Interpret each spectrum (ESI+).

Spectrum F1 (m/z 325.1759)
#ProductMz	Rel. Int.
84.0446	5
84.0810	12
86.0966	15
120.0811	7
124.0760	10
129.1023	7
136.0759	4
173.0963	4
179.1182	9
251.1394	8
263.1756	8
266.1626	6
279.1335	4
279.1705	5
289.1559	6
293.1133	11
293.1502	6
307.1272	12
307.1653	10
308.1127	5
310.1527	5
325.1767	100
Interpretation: Tentative composition C16H25N2O5+. This scan alone may not settle the call. Confidence 0.89. Retention time: 213 s.
Assigned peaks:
  325.1767 = precursor
  310.1527 = C15H22N2O5+•
  307.1653 = C16H23N2O4+ (loss of H2O)
  293.1502 = C15H21N2O4+ (loss of CH4O)
  289.1559 = C16H21N2O3+ (loss of 2 H2O)
  279.1705 = C15H23N2O3+ (loss of CH2O2)
  279.1335 = C14H19N2O4+ (loss of C2H6O)
  266.1626 = C14H22N2O3+•
  263.1756 = C15H23N2O2+ (loss of CH2O3)
  251.1394 = C13H19N2O3+ (loss of C3H6O2)
  179.1182 = C10H15N2O+
  173.0963 = C12H13O+
  136.0759 = C8H10NO+
  129.1023 = C6H13N2O+
  124.0760 = C7H10NO+
  120.0811 = C8H10N+
  86.0966 = C5H12N+
  84.0810 = C5H10N+
  84.0446 = C4H6NO+

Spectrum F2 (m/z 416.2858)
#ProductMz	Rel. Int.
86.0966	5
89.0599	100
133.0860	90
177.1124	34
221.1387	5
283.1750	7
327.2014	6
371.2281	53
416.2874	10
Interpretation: Ion C18H42NO9+, likely [M+NH4]+ of C18H38O9; structure open. Class: Organooxygen compounds. Confidence 0.84. Retention time: 214 s.
Possible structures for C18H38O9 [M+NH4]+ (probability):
  3,6,9,12,15,18,21,24-octaoxahexacosan-1-ol, CCOCCOCCOCCOCCOCCOCCOCCOCCO (41%)
  other (59%)
Assigned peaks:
  416.2874 = precursor
  371.2281 = C16H35O9+ (loss of C2H7N)
  327.2014 = C14H31O8+ (loss of C4H11NO)
  283.1750 = C12H27O7+
  221.1387 = C10H21O5+
  177.1124 = C8H17O4+
  133.0860 = C6H13O3+
  89.0599 = C4H9O2+

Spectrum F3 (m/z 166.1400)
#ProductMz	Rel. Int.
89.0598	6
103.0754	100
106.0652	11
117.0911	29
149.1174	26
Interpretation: No formula scored well. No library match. Retention time: 214 s.

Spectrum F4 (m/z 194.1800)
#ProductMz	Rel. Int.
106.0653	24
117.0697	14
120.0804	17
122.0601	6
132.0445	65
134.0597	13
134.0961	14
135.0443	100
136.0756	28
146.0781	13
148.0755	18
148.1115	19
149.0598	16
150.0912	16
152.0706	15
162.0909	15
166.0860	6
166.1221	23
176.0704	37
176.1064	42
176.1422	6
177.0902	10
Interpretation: No formula scored well. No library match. Retention time: 215 s.

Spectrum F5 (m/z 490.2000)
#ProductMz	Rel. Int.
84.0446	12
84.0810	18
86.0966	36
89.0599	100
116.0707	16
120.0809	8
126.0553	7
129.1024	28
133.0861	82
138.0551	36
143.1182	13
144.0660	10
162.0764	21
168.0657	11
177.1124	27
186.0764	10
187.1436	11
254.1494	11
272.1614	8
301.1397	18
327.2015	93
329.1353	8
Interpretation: Fragments with one fitting formula: 168.0657 C8H10NO3+, 162.0764 C6H12NO4+, 144.0660 C6H10NO3+, 143.1182 C7H15N2O+, 138.0551 C7H8NO2+, 133.0861 C6H13O3+, 129.1024 C6H13N2O+, 126.0553 C6H8NO2+, 120.0809 C8H10N+, 116.0707 C5H10NO2+, 89.0599 C4H9O2+, 86.0966 C5H12N+, 84.0810 C5H10N+, 84.0446 C4H6NO+. Often a marker: 133.0861 (polyethylene glycol unit), 89.0599 (polyethylene glycol unit), 86.0966 (leucine or isoleucine immonium); isomers are possible. No formula scored well. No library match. Retention time: 215 s.

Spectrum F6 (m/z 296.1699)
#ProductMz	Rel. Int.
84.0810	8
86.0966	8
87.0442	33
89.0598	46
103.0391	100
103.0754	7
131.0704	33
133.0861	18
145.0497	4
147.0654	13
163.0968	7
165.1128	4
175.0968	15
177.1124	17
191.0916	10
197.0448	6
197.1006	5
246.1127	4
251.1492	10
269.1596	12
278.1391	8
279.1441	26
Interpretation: Tentatively 1,4,7,10,13,16-hexaoxacyclooctadecan-2-one, O=C1COCCOCCOCCOCCOCCO1 (C12H22O7, [M+NH4]+). Confidence 0.65. Retention time: 216 s.
Possible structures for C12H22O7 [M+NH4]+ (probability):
  1,4,7,10,13,16-hexaoxacyclooctadecan-2-one, O=C1COCCOCCOCCOCCOCCO1 (65%)
  other (35%)
Assigned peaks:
  279.1441 = C12H23O7+ (loss of NH3)
  269.1596 = C11H25O7+ (loss of HCN)
  251.1492 = C11H23O6+ (loss of CH3NO)
  191.0916 = C8H15O5+
  177.1124 = C8H17O4+
  175.0968 = C8H15O4+
  165.1128 = C7H17O4+
  163.0968 = C7H15O4+
  147.0654 = C6H11O4+
  145.0497 = C6H9O4+
  133.0861 = C6H13O3+
  131.0704 = C6H11O3+
  103.0754 = C5H11O2+
  103.0391 = C4H7O3+
  89.0598 = C4H9O2+
  87.0442 = C4H7O2+

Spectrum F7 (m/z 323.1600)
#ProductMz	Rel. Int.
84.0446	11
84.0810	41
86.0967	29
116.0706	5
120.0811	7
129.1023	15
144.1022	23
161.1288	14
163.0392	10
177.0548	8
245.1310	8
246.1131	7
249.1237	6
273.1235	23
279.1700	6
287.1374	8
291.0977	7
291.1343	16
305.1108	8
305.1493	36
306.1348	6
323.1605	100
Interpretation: Tentatively COC(=O)C(CCCCN)NC(=O)C=Cc1ccc(O)c(O)c1 or a related isomer (C16H22N2O5, [M+H]+). Confidence 0.50. Retention time: 216 s.
Assigned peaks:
  323.1605 = precursor
  306.1348 = C16H20NO5+ (loss of NH3)
  305.1493 = C16H21N2O4+ (loss of H2O)
  291.1343 = C15H19N2O4+ (loss of CH4O)
  279.1700 = C15H23N2O3+ (loss of CO2)
  273.1235 = C15H17N2O3+ (loss of CH6O2)
  249.1237 = C13H17N2O3+ (loss of C3H6O2)
  246.1131 = C14H16NO3+ (loss of C2H7NO2)
  177.0548 = C10H9O3+
  163.0392 = C9H7O3+
  161.1288 = C7H17N2O2+
  144.1022 = C7H14NO2+
  129.1023 = C6H13N2O+
  120.0811 = C8H10N+
  116.0706 = C5H10NO2+
  86.0967 = C5H12N+
  84.0810 = C5H10N+
  84.0446 = C4H6NO+

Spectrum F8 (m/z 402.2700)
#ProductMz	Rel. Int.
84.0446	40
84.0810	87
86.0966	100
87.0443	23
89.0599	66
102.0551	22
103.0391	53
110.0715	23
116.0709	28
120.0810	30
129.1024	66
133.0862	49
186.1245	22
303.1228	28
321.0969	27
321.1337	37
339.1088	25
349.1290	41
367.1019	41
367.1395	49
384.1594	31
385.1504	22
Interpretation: Tentative composition C17H40NO9+. This scan alone may not settle the call. Retention time: 216 s.

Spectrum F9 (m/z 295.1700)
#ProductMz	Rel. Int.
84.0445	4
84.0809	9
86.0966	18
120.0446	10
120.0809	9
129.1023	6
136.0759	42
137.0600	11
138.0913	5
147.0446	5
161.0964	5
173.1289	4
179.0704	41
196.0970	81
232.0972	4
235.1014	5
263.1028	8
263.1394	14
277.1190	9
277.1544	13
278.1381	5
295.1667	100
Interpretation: Fragments with one fitting formula: 173.1289 C8H17N2O2+, 129.1023 C6H13N2O+, 120.0809 C8H10N+, 86.0966 C5H12N+, 84.0809 C5H10N+. Often a marker: 86.0966 (leucine or isoleucine immonium); isomers are possible. No formula scored well. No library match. Retention time: 217 s.

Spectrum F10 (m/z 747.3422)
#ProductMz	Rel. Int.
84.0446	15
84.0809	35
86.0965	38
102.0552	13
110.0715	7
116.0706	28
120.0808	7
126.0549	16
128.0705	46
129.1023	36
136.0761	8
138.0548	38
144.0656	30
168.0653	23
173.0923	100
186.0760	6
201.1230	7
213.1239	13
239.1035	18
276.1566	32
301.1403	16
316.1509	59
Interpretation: Fragments with one fitting formula: 173.0923 C7H13N2O3+, 144.0656 C6H10NO3+, 138.0548 C7H8NO2+, 136.0761 C8H10NO+, 129.1023 C6H13N2O+, 128.0705 C6H10NO2+, 126.0549 C6H8NO2+, 120.0808 C8H10N+, 116.0706 C5H10NO2+, 110.0715 C5H8N3+, 102.0552 C4H8NO2+, 86.0965 C5H12N+, 84.0809 C5H10N+, 84.0446 C4H6NO+. Often a marker: 86.0965 (leucine or isoleucine immonium), 84.0809 (lysine or pipecolate immonium), 84.0446 (glutamate or glutamine fragment); isomers are possible. No formula scored well. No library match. Retention time: 217 s.

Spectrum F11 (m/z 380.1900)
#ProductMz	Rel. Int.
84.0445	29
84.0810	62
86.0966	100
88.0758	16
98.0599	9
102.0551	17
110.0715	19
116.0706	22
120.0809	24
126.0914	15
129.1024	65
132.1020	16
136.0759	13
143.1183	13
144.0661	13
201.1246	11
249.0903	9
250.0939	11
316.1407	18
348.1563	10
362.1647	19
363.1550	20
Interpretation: Fragments with one fitting formula: 144.0661 C6H10NO3+, 143.1183 C7H15N2O+, 136.0759 C8H10NO+, 132.1020 C6H14NO2+, 129.1024 C6H13N2O+, 126.0914 C7H12NO+, 120.0809 C8H10N+, 116.0706 C5H10NO2+, 110.0715 C5H8N3+, 102.0551 C4H8NO2+, 98.0599 C5H8NO+, 88.0758 C4H10NO+, 86.0966 C5H12N+, 84.0810 C5H10N+, 84.0445 C4H6NO+. Often a marker: 120.0809 (phenylalanine immonium), 110.0715 (histidine immonium), 86.0966 (leucine or isoleucine immonium); isomers are possible. No formula scored well. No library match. Retention time: 218 s.

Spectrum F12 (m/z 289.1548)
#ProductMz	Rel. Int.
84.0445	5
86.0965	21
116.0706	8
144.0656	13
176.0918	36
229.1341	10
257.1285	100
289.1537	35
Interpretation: Tentatively COC(=O)c1ccc(C)cc1C1=NC(C)(C(C)C)C(=O)N1 (C16H20N2O3, [M+H]+). Confidence 0.58. Retention time: 218 s.
Possible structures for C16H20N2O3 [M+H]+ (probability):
  COC(=O)c1ccc(C)cc1C1=NC(C)(C(C)C)C(=O)N1 (58%)
  Imazamethabenz methyl (meta), COC(=O)c1cc(C)ccc1C1=NC(C)(C(C)C)C(=O)N1 (16%)
  Rollipyrrole, C=CC1=C(C)C(=O)NC1(C=C1NC(=O)C(CC)=C1C)OC (6%)
  CCC1=C(C)C(=O)NC1=Cc1[nH]c(C)c(C(=O)OC)c1C (4%)
  other (16%)
Assigned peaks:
  289.1537 = precursor
  257.1285 = C15H17N2O2+ (loss of CH4O)
  229.1341 = C14H17N2O+ (loss of C2H4O2)
  144.0656 = C6H10NO3+
  116.0706 = C5H10NO2+
  86.0965 = C5H12N+
  84.0445 = C4H6NO+

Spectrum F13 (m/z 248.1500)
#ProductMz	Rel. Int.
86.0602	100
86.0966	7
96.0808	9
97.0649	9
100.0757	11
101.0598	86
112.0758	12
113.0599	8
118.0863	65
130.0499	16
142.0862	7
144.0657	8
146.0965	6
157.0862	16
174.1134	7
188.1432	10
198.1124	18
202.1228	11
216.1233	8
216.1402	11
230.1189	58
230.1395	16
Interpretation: Tentative composition C11H22NO5+. Confidence 0.70. Retention time: 218 s.
Assigned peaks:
  230.1395 = C11H20NO4+ (loss of H2O)
  216.1233 = C10H18NO4+ (loss of CH4O)
  198.1124 = C10H16NO3+ (loss of CH6O2)
  174.1134 = C8H16NO3+ (loss of C3H6O2)
  157.0862 = C8H13O3+ (loss of C3H9NO2)
  146.0965 = C10H12N+
  144.0657 = C6H10NO3+
  142.0862 = C7H12NO2+
  130.0499 = C5H8NO3+
  118.0863 = C5H12NO2+
  113.0599 = C6H9O2+
  112.0758 = C6H10NO+
  101.0598 = C5H9O2+
  100.0757 = C5H10NO+
  97.0649 = C6H9O+
  96.0808 = C6H10N+
  86.0966 = C5H12N+
  86.0602 = C4H8NO+

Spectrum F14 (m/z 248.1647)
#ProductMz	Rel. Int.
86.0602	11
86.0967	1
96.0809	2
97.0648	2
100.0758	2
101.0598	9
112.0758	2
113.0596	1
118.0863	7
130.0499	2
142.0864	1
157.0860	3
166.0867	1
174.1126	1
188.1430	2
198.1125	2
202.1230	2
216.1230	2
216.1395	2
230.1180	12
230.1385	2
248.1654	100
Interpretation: The ion is C15H22NO2+. Confidence 1.00. Retention time: 219 s.
Assigned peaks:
  248.1654 = precursor
  202.1230 = C13H16NO+ (loss of C2H6O)
  188.1430 = C13H18N+ (loss of C2H4O2)
  166.0867 = C9H12NO2+ (loss of C6H10)
  142.0864 = C7H12NO2+
  118.0863 = C5H12NO2+
  113.0596 = C6H9O2+
  112.0758 = C6H10NO+
  101.0598 = C5H9O2+
  100.0758 = C5H10NO+
  97.0648 = C6H9O+
  96.0809 = C6H10N+
  86.0967 = C5H12N+
  86.0602 = C4H8NO+

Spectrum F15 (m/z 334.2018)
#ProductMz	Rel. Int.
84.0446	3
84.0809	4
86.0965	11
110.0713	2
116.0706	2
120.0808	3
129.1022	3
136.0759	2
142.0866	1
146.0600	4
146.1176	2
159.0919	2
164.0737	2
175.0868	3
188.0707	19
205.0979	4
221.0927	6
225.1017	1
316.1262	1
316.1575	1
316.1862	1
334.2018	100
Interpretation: Tentative composition C19H28NO4+. This scan alone may not settle the call. Confidence 0.74. Retention time: 219 s.
Assigned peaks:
  334.2018 = precursor
  188.0707 = C11H10NO2+
  146.1176 = C7H16NO2+
  146.0600 = C9H8NO+
  142.0866 = C7H12NO2+
  136.0759 = C8H10NO+
  120.0808 = C8H10N+
  116.0706 = C5H10NO2+
  86.0965 = C5H12N+
  84.0809 = C5H10N+
  84.0446 = C4H6NO+

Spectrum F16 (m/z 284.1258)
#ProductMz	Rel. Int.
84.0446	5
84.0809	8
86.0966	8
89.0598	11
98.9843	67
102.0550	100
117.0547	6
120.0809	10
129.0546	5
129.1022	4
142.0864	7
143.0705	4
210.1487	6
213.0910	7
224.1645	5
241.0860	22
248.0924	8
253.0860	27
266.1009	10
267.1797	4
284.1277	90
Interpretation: Fragments with one fitting formula: 142.0864 C7H12NO2+, 120.0809 C8H10N+, 117.0547 C5H9O3+, 102.0550 C4H8NO2+, 89.0598 C4H9O2+, 86.0966 C5H12N+, 84.0809 C5H10N+, 84.0446 C4H6NO+. Formula candidates: C10H23NO6P+ (score 0.26, explains 64%). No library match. Retention time: 219 s.

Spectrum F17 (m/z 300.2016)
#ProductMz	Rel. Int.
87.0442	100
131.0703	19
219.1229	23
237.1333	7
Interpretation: Tentatively Hexaethylene glycol, OCCOCCOCCOCCOCCOCCO (C12H26O7, [M+NH4]+). Confidence 0.61. Retention time: 219 s.
Possible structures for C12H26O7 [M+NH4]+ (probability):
  Hexaethylene glycol, OCCOCCOCCOCCOCCOCCO (61%)
  other (39%)
Assigned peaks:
  237.1333 = C10H21O6+ (loss of C2H9NO)
  219.1229 = C10H19O5+ (loss of C2H11NO2)
  131.0703 = C6H11O3+
  87.0442 = C4H7O2+

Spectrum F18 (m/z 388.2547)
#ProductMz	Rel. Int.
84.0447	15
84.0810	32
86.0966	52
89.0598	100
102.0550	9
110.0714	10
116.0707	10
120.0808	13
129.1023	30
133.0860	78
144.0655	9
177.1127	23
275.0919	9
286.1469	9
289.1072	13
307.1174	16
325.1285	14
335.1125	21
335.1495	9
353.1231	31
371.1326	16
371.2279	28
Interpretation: Tentative composition C16H38NO9+. Confidence 0.59. Retention time: 220 s.
Assigned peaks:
  371.2279 = C16H35O9+ (loss of NH3)
  177.1127 = C8H17O4+
  133.0860 = C6H13O3+
  89.0598 = C4H9O2+

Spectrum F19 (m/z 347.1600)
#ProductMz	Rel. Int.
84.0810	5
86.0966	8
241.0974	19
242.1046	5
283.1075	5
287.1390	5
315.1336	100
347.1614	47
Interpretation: Tentatively COc1cc(-c2nc3c(n2O)C(=O)CC(C)(C)C3)cc(OC)c1OC or a related isomer (C18H22N2O5, [M+H]+). Confidence 0.51. Retention time: 221 s.
Assigned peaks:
  347.1614 = precursor
  315.1336 = C17H19N2O4+ (loss of CH4O)
  287.1390 = C16H19N2O3+ (loss of C2H4O2)
  283.1075 = C16H15N2O3+ (loss of C2H8O2)
  241.0974 = C14H13N2O2+
  86.0966 = C5H12N+
  84.0810 = C5H10N+

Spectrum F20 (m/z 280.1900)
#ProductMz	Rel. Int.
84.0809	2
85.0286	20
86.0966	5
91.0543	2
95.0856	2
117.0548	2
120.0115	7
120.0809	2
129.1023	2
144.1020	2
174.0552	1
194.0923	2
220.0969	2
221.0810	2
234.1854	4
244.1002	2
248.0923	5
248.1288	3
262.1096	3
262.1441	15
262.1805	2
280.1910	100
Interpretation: Tentative composition C16H26NO3+. Retention time: 222 s.

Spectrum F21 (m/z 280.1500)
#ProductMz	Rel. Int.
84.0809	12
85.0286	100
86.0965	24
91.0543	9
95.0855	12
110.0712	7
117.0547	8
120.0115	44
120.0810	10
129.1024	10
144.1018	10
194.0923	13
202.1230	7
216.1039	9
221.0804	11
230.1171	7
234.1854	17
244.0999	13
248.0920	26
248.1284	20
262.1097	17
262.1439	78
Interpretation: Fragments with one fitting formula: 144.1018 C7H14NO2+, 129.1024 C6H13N2O+, 117.0547 C5H9O3+, 95.0855 C7H11+, 86.0965 C5H12N+, 85.0286 C4H5O2+, 84.0809 C5H10N+. Often a marker: 86.0965 (leucine or isoleucine immonium); isomers are possible. No formula scored well. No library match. Retention time: 222 s.

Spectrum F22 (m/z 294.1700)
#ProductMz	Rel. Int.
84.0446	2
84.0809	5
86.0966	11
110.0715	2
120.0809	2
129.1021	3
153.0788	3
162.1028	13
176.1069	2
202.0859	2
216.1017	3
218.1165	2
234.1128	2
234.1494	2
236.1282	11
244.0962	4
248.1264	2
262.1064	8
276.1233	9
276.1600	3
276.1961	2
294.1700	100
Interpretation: Tentative composition C16H24NO4+. This scan alone may not settle the call. Confidence 0.82. Retention time: 222 s.
Assigned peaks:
  294.1700 = precursor
  276.1600 = C16H22NO3+ (loss of H2O)
  236.1282 = C13H18NO3+ (loss of C3H6O)
  234.1494 = C14H20NO2+ (loss of C2H4O2)
  234.1128 = C13H16NO3+ (loss of C3H8O)
  216.1017 = C13H14NO2+ (loss of C3H10O2)
  176.1069 = C11H14NO+
  153.0788 = C8H11NO2+•
  120.0809 = C8H10N+
  86.0966 = C5H12N+
  84.0809 = C5H10N+
  84.0446 = C4H6NO+

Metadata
Source given for the study: environmental samples
Mass spectrometer: Q Exactive
Run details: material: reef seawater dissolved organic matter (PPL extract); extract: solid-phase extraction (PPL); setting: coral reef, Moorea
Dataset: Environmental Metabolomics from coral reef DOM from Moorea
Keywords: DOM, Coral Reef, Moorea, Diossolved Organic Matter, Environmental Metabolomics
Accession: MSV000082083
